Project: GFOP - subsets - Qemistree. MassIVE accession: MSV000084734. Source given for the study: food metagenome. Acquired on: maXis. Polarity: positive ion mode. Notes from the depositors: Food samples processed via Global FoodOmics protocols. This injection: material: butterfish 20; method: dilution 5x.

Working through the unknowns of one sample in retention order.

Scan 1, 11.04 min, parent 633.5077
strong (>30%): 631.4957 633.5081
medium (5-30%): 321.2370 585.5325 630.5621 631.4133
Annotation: Best ion formula, uncertain: C37H70NaO6+. This scan alone may not settle the call.

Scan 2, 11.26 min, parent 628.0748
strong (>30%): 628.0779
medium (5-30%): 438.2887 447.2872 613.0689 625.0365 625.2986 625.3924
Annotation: Reads as inorganic or metal-containing ion. This scan alone may not settle the call. Estimated probability 0.56.

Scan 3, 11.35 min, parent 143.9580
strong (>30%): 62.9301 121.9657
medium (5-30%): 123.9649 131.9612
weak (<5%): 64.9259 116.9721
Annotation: Reads as inorganic or metal-containing ion. Estimated probability 0.80.

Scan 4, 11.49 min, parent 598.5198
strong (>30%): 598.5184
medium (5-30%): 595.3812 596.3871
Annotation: Composition C37H69NNaO3+; not identified further. Another ion of the same compound would help confirm this.

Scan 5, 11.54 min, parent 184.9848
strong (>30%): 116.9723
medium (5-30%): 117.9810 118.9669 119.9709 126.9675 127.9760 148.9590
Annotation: Reads as inorganic or metal-containing ion. Estimated probability 0.80.

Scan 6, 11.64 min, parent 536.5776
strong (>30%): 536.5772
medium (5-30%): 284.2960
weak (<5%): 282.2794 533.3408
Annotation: Best ion formula, uncertain: C36H74NO+. Estimated probability 0.90.
Structure candidates for C36H73NO [M+H]+, most likely first: 0.33 N-octadecyloctadecanamide, CCCCCCCCCCCCCCCCCCNC(=O)CCCCCCCCCCCCCCCCC; 0.21 16-methyl-N-(16-methylheptadecyl)heptadecanamide, CC(C)CCCCCCCCCCCCCCCNC(=O)CCCCCCCCCCCCCCC(C)C; 0.07 N-octadecan-3-yloctadecanamide, CCCCCCCCCCCCCCCCCC(=O)NC(CC)CCCCCCCCCCCCCCC; 0.39 none of these
Assigned peaks: 282.2794 C18H36NO+; 284.2960 C18H38NO+; 536.5772 C36H74NO+ (precursor)

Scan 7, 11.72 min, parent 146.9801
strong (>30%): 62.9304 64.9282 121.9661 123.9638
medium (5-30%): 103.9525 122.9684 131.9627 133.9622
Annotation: Reads as inorganic or metal-containing ion. Estimated probability 0.80.

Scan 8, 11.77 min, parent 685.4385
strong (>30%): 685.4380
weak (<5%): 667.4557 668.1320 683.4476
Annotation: Composition C42H63NaO4P+; not identified further. Another ion of the same compound would help confirm this.

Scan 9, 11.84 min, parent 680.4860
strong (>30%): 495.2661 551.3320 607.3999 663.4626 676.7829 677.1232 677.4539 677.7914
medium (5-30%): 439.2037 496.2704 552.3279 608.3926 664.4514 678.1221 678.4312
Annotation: Best ion formula, uncertain: C42H67NO4P+. This scan alone may not settle the call.

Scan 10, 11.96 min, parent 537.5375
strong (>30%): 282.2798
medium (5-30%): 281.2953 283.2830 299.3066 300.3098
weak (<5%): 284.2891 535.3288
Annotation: Tentatively N-[2-(hexadecanoylamino)ethyl]hexadecanamide, CCCCCCCCCCCCCCCC(=O)NCCNC(=O)CCCCCCCCCCCCCCC or a related isomer (C34H68N2O2, [M+H]+). Likely class: Fatty Acyls. Estimated probability 0.68.
Structure candidates for C34H68N2O2 [M+H]+, most likely first: 0.68 N-[2-(hexadecanoylamino)ethyl]hexadecanamide, CCCCCCCCCCCCCCCC(=O)NCCNC(=O)CCCCCCCCCCCCCCC; 0.32 none of these
Assigned peaks: 281.2953 C18H37N2+; 282.2798 C18H36NO+; 299.3066 C18H39N2O+

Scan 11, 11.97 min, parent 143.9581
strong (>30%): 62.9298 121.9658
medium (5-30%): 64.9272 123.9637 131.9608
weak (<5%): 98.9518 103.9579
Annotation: Reads as inorganic or metal-containing ion. Estimated probability 0.80.

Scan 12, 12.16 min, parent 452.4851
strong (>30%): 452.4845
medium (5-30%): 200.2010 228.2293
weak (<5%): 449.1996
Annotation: Best ion formula, uncertain: C30H62NO+. Estimated probability 0.84.
Structure candidates for C30H61NO [M+H]+, most likely first: 0.40 N-octadecyldodecanamide, CCCCCCCCCCCCCCCCCCNC(=O)CCCCCCCCCCC; 0.11 N-hexadecyltetradecanamide, CCCCCCCCCCCCCCCCNC(=O)CCCCCCCCCCCCC; 0.04 2-decyl-3-methylnonadecanamide, CCCCCCCCCCCCCCCCC(C)C(CCCCCCCCCC)C(N)=O; 0.45 none of these
Assigned peaks: 200.2010 C12H26NO+; 452.4845 C30H62NO+ (precursor)

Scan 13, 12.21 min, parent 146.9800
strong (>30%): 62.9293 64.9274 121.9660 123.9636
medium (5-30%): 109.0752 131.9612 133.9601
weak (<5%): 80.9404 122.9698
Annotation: Reads as inorganic or metal-containing ion. Estimated probability 0.80.

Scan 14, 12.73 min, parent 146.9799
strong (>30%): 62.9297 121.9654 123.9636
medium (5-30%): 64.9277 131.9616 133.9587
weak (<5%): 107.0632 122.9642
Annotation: Reads as inorganic or metal-containing ion. Estimated probability 0.80.

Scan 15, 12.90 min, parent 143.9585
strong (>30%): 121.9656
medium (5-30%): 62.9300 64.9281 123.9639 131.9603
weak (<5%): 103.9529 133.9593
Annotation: Reads as inorganic or metal-containing ion. Estimated probability 0.80.

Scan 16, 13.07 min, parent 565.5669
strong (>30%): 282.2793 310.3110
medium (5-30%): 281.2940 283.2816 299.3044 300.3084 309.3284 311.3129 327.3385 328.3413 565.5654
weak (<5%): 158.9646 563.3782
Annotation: Tentatively N-[2-(hexadecanoylamino)ethyl]octadecanamide, CCCCCCCCCCCCCCCCCC(=O)NCCNC(=O)CCCCCCCCCCCCCCC or a related isomer (C36H72N2O2, [M+H]+). Likely class: Fatty Acyls. Estimated probability 0.63.
Structure candidates for C36H72N2O2 [M+H]+, most likely first: 0.63 N-[2-(hexadecanoylamino)ethyl]octadecanamide, CCCCCCCCCCCCCCCCCC(=O)NCCNC(=O)CCCCCCCCCCCCCCC; 0.37 none of these
Assigned peaks: 281.2940 C18H37N2+; 282.2793 C18H36NO+; 299.3044 C18H39N2O+; 310.3110 C20H40NO+; 327.3385 C20H43N2O+; 565.5654 C36H73N2O2+ (precursor)

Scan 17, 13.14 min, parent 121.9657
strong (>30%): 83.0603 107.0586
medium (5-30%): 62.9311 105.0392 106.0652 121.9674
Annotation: Reads as inorganic or metal-containing ion. This scan alone may not settle the call. Estimated probability 0.72.

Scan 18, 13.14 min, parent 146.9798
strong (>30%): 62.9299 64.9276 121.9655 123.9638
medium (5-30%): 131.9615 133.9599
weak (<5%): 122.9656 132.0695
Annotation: Reads as inorganic or metal-containing ion. Estimated probability 0.80.
